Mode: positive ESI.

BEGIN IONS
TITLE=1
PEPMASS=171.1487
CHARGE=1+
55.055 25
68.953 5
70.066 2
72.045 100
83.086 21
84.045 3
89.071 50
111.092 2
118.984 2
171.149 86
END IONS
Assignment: C9H19N2O+; most likely C9H18N2O as [M+H]+. No structure assigned. (p = 0.89). RT 16.4 min.
Chance of each structure for C9H18N2O [M+H]+: 3-Cyclohexyl-1,1-dimethylurea, CN(C)C(=O)NC1CCCCC1 0.28; something else 0.72
Assigned peaks: 55.055: C4H7+ (C5H12N2O lost); 72.045: C3H6NO+ (C6H13N lost); 83.086: C6H11+ (C3H8N2O lost); 89.071: C3H9N2O+ (C6H10 lost); 171.149: C9H19N2O+ (precursor)

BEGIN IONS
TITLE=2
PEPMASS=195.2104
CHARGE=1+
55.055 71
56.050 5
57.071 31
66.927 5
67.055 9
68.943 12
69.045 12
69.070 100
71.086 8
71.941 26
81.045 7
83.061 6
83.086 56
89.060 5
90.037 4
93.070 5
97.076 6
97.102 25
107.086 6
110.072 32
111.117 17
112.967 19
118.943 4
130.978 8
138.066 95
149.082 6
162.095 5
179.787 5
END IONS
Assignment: Ion formula probably C14H27+. (p = 0.78). RT 16.4 min.
Assigned peaks: 55.055: C4H7+ (C10H20 lost); 57.071: C4H9+ (C10H18 lost); 67.055: C5H7+ (C9H20 lost); 69.070: C5H9+ (C9H18 lost); 71.086: C5H11+ (C9H16 lost); 83.086: C6H11+ (C8H16 lost); 97.102: C7H13+ (C7H14 lost); 111.117: C8H15+ (C6H12 lost)

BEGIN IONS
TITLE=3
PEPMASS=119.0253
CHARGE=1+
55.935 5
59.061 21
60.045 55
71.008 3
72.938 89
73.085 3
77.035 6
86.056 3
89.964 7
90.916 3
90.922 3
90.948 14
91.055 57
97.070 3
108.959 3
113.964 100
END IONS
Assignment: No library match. No formula scored well. RT 16.4 min.

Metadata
Sample origin: Arabidopsis thaliana
Instrument: Q Exactive
Study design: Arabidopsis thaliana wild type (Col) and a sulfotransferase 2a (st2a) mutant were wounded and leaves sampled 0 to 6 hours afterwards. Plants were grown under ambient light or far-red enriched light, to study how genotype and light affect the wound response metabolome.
Genotype: sulfotransferase 2a mutant
Setting: ambient light
Material: leaves
Treatment: wounding
Method: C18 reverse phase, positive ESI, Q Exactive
Time: 1 h after wounding
Extract: methanol-water (1:1)
Study: Athaliana WT mutant 0-6h positive mode
